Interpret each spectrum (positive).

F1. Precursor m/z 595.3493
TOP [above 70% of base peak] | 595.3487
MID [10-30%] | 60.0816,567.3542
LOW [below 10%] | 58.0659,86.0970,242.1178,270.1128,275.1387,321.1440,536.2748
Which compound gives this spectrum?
Precursor loses CO to 567.3542, C3H9N to 536.2748. Low-mass fragments fit 86.0970 C5H12N+, 60.0816 C3H10N+, 58.0659 C3H8N+. No confident formula. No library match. tR 299 s.

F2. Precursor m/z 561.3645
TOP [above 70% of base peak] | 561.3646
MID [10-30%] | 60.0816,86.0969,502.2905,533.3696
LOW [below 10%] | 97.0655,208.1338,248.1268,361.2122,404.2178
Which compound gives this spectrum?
Precursor loses CO to 533.3696, C3H9N to 502.2905. Tentative composition C30H49N4O6+. tR 299 s.

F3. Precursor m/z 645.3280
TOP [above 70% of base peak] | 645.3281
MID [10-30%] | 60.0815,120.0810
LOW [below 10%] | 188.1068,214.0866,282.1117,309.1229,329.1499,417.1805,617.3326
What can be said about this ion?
Precursor loses CO to 617.3326. Tentative composition C36H45N4O7+. tR 299 s.

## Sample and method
Sample origin: Notocactus
Instrument: Orbitrap Fusion
Setting: botanical garden, adult live plants
Material: leaf
Data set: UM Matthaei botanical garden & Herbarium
Tags: Plant peptides
Repository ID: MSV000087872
